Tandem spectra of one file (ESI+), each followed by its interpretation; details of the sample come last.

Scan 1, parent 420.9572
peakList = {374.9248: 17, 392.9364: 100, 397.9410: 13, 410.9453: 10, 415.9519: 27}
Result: Reads as inorganic or metal-containing ion. Confidence 0.80. Eluted at 6.7 min.

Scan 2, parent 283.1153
peakList = {127.0756: (11, "C7H11O2+"), 141.0912: (4, "C8H13O2+"), 177.0885: (100, "C9H14NaO2+"), 195.0999: (6, "C9H16NaO3+"), 201.1123: (47, "C10H17O4+"), 207.0987: 9, 238.1063: 7, 283.1153: (79, "C12H20NaO6+ precursor")}
Result: Tentative composition C12H20NaO6+. Another ion of the same compound would help confirm this. Confidence 0.79. Eluted at 6.9 min.

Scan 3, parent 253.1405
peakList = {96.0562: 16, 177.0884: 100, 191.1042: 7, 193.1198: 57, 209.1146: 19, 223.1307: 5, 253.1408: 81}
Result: Neutral losses: C2H4O2 to 193.1198. Eluted at 7.0 min.

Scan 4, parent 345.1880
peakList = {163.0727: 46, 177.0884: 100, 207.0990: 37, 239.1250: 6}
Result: Unknown. Eluted at 7.0 min.

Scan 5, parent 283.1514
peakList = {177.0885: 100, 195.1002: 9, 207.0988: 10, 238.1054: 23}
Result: No confident match or formula. Eluted at 7.2 min.

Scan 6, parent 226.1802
peakList = {79.0548: (8, "C6H7+"), 81.0706: (28, "C6H9+"), 83.0862: (26, "C6H11+"), 84.9603: 35, 86.0605: (5, "C4H8NO+"), 91.0545: (4, "C7H7+"), 93.0704: (15, "C7H9+"), 95.0862: (31, "C7H11+"), 97.0652: (7, "C6H9O+"), 97.1018: (19, "C7H13+"), 100.0759: (6, "C5H10NO+"), 102.9704: 7, 107.0859: (24, "C8H11+"), 109.1016: (6, "C8H13+"), 110.0967: (4, "C7H12N+"), 111.0809: (8, "C7H11O+"), 114.0916: (5, "C6H12NO+"), 121.1015: (17, "C9H13+"), 124.1122: (9, "C8H14N+"), 128.1068: (4, "C7H14NO+"), 131.0855: (4, "C10H11+"), 134.0130: 4, 135.1167: (4, "C10H15+"), 138.1275: (6, "C9H16N+"), 143.9968: 24, 162.0075: 31, 163.1482: (36, "C12H19+"), 173.1327: (13, "C13H17+"), 180.1748: (87, "C12H22N+"), 181.1591: (12, "C12H21O+"), 185.0226: 4, 190.1586: (5, "C13H20N+"), 198.1854: (9, "C12H24NO+"), 208.1694: (17, "C13H22NO+"), 226.1802: (100, "C13H24NO2+ precursor")}
Result: Tentative composition C13H24NO2+. Confidence 0.80. Eluted at 7.4 min.

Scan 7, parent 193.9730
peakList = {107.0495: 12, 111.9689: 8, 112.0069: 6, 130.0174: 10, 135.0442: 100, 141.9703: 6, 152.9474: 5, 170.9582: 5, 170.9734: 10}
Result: Reads as inorganic or metal-containing ion. Confidence 0.80. Eluted at 7.6 min.

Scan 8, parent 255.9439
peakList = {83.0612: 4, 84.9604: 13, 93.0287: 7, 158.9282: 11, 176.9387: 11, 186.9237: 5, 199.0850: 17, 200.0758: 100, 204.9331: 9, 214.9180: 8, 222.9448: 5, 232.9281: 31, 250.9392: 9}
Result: Reads as inorganic or metal-containing ion. This scan alone may not settle the call. Confidence 0.78. Eluted at 7.6 min.

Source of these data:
MS platform: Q Exactive
Material: 25 xenobiotic standards
Run type: standard
Study: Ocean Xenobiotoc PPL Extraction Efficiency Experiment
